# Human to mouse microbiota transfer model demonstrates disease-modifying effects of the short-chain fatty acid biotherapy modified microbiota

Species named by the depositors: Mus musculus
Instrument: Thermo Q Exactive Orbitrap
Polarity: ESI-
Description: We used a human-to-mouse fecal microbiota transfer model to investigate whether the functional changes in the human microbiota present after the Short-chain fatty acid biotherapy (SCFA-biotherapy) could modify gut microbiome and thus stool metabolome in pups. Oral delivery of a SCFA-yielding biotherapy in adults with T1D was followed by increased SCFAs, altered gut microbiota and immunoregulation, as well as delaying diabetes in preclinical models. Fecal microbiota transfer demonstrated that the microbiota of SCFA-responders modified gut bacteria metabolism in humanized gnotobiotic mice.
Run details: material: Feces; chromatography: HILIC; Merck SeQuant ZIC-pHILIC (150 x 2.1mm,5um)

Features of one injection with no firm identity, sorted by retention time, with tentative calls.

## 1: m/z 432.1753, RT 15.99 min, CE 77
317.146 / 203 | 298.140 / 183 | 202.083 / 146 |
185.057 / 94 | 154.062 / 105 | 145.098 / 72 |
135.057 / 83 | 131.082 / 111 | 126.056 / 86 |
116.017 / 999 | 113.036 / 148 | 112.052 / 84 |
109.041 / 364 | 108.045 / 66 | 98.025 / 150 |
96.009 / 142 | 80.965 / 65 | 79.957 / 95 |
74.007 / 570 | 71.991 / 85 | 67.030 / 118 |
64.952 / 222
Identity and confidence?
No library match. Formula: undetermined. Fragments with one fitting formula: 154.062 C6H8N3O2-, 145.098 C6H13N2O2-, 131.082 C5H11N2O2-, 126.056 C6H8NO2-, 113.036 C4H5N2O2-, 112.052 C4H6N3O-, 109.041 C5H5N2O-, 108.045 C6H6NO-, 98.025 C4H4NO2-, 96.009 C4H2NO2-, 67.030 C3H3N2-.

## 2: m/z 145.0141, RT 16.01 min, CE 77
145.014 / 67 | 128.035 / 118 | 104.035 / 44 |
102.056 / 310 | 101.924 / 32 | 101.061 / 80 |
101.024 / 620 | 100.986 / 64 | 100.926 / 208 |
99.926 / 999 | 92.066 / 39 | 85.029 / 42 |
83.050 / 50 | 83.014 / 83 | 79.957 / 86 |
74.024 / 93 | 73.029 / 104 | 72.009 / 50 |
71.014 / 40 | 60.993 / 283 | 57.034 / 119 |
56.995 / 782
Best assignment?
Best ion formula, uncertain: C5H5O5-. This spectrum alone may not be enough to confirm it. Some main peaks are unassigned, so the spectrum may be mixed. The spectrum may be mixed.

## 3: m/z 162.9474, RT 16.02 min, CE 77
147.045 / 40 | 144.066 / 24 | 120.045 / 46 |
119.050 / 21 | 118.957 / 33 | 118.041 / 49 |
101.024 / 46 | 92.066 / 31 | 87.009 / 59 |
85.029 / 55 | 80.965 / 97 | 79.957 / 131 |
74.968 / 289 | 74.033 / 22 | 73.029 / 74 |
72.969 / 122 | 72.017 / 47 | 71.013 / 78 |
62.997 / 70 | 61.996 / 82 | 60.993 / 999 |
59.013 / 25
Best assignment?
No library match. Formula: undetermined.

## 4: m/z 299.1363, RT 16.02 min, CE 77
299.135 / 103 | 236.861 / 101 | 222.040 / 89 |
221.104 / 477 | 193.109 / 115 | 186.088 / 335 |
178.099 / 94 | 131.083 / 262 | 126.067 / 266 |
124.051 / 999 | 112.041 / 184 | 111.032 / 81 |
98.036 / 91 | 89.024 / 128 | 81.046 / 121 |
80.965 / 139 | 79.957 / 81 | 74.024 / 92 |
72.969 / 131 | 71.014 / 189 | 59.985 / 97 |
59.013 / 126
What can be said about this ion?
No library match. Ranked ion formulas (unconfirmed): C12H19N4O5- (81% of fragment height). If right, neutral C12H20N4O5, [M-H]-. Under C12H19N4O5-: peaks explained: 221.104 C10H13N4O2-, 193.109 C9H13N4O-, 186.088 C7H12N3O3-, 178.099 C9H12N3O-, 131.083 C5H11N2O2-, 126.067 C5H8N3O-, 124.051 C5H6N3O-, 112.041 C5H6NO2-, 98.036 C3H4N3O-, 89.024 C3H5O3-, 81.046 C4H5N2-, 74.024 C2H4NO2-, 71.014 C3H3O2-, 59.013 C2H3O2-.

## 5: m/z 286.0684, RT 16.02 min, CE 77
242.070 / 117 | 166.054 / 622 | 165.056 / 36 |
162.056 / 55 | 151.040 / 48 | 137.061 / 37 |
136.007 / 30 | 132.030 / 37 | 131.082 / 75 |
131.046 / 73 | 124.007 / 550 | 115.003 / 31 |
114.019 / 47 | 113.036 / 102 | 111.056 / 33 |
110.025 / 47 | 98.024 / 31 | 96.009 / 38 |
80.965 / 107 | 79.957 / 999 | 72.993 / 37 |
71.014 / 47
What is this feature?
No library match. Formula: undetermined. Fragments with one fitting formula: 113.036 C4H5N2O2-. The spectrum may be mixed.

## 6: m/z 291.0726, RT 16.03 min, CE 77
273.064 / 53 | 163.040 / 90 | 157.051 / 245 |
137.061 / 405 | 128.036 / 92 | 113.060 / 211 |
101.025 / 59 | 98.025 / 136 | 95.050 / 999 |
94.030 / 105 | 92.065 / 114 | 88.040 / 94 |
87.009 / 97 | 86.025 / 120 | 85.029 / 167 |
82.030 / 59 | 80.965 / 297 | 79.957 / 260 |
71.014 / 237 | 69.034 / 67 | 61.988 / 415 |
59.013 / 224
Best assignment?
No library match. Ranked ion formulas (unconfirmed): C12H11N4O5- (84% of fragment height). Under C12H11N4O5-: assigned ions: 163.040 C9H7O3-, 137.061 C8H9O2-, 128.036 C5H6NO3-, 101.025 C4H5O3-, 98.025 C4H4NO2-, 95.050 C6H7O-, 94.030 C5H4NO-, 88.040 C3H6NO2-, 87.009 C3H3O3-, 86.025 C3H4NO2-, 85.029 C4H5O2-, 82.030 C4H4NO-, 71.014 C3H3O2-, 69.034 C4H5O-, 59.013 C2H3O2-.

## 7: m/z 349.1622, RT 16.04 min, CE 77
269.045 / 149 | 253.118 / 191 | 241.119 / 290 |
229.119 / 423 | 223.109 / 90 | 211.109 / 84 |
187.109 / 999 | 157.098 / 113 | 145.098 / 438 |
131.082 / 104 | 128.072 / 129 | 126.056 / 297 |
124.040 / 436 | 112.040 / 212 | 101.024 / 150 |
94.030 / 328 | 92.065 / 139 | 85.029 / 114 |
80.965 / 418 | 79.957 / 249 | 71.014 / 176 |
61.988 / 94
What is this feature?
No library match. Ranked ion formulas (unconfirmed): C15H29N2O3S2- (80% of fragment height). Mass differences fit C6H10O5 to 187.109. Fragments with one fitting formula: 157.098 C7H13N2O2-, 145.098 C6H13N2O2-, 131.082 C5H11N2O2-, 128.072 C6H10NO2-, 126.056 C6H8NO2-, 124.040 C6H6NO2-, 112.040 C5H6NO2-, 101.024 C4H5O3-, 94.030 C5H4NO-, 85.029 C4H5O2-, 71.014 C3H3O2-.

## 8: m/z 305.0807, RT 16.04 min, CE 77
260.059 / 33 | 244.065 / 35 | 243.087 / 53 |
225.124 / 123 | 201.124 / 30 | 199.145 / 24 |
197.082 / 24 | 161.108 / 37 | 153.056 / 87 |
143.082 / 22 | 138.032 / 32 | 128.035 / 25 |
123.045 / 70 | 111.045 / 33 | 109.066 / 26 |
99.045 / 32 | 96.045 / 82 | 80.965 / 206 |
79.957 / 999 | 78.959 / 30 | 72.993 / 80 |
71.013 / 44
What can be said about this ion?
Ion C11H17N2O6S-, likely [M-H]- of C11H18N2O6S; structure open. Confidence 0.79. The spectrum may be mixed.
Peak formulas, by exact mass: 243.087 = C11H15O6- (H2N2S lost); 225.124 = C11H17N2O3- (SO3 lost); 153.056 = C8H9O3- (C3H8N2O3S lost); 123.045 = C7H7O2- (C4H10N2O4S lost); 96.045 = C5H6NO-; 80.965 = HO3S-; 72.993 = C2HO3-; 71.013 = C3H3O2-
